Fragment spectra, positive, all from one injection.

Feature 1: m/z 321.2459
# Low, ≤ 5 %
303.2345 [C20H31O2+ (loss of H2O)]; 265.1803 [C16H25O3+ (loss of C4H8)]; 180.1507; 135.0803 [C9H11O+]; 109.0638 [C7H9O+]; 107.0848 [C8H11+]; 93.0664
# Mid, 5–25 %
179.1416 [C12H19O+]; 123.0794 [C8H11O+]
# Top, > 60 %
321.2453 [precursor]
Call: Ion C20H33O3+, likely [M+H]+ of C20H32O3; structure open. (p = 0.71). Retention 17.5 min.
Candidates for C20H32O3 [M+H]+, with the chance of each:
  12,15-Epoxy-13,14-dimethyloctadeca-12,14,16-trienoic acid, CC=Cc1oc(CCCCCCCCCCC(=O)O)c(C)c1C (0.06)
  CCCCCc1oc(C=CCCCCCCC(=O)O)c(C)c1C (in silico) (0.04)
  CCCCCCCC=C1C(=O)C=CC1CCCCCCC(=O)O (0.04)
  none of these (0.86)

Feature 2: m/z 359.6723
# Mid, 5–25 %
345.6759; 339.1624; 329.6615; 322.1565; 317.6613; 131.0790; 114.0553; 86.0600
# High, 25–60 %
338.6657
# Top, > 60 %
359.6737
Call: Neutral losses: CH2O to 329.6615, C2H2O to 317.6613. By mass alone: 86.0600 C4H8NO+. Retention 4.6 min.

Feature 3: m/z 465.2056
# Mid, 5–25 %
235.1133 [C17H15O+]; 218.0785; 188.0903 [C8H14NO4+]; 116.0710 [C5H10NO2+]; 99.0442 [C5H7O2+]; 98.0594 [C5H8NO+]; 97.0200
# High, 25–60 %
303.1549 [C13H23N2O6+]
# Top, > 60 %
465.2094 [precursor]
Call: [M+H]+ of C19H32N2O11; a weak lead is COC1=C(NC(CCC(N)=O)COC2OC(CO)C(O)C(O)C2O)CC(O)(CO)CC1=O or something close to it. (p = 0.50). Retention 2.8 min.
Candidates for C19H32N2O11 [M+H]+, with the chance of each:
  COC1=C(NC(CCC(N)=O)COC2OC(CO)C(O)C(O)C2O)CC(O)(CO)CC1=O (0.38)
  COC1=C(NC(CCC(N)=O)COC2C(CO)OC(O)C(O)C2O)CC(O)(CO)CC1=O (0.18)
  COC1=C(NC(CO)CCC(N)=O)CC(CO)(OC2C(CO)OC(O)C(O)C2O)CC1=O (0.03)
  none of these (0.41)

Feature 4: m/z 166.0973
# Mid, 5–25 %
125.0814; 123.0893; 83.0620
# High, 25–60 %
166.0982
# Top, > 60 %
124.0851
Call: Ion formula probably C8H12N3O+. A better scan would help confirm this. Much of the strong signal is not assigned to this ion. Retention 21.7 min.

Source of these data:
The study covers: Eurotium cristatum, Cladosporium tenuissimum, Penicillium sp., Penicillium oxalicum
Treatment: EGCG bioconversion by fungus
Medium: tea-based medium
Data set: 15 fungal isolates bioconversion EGCG
Repository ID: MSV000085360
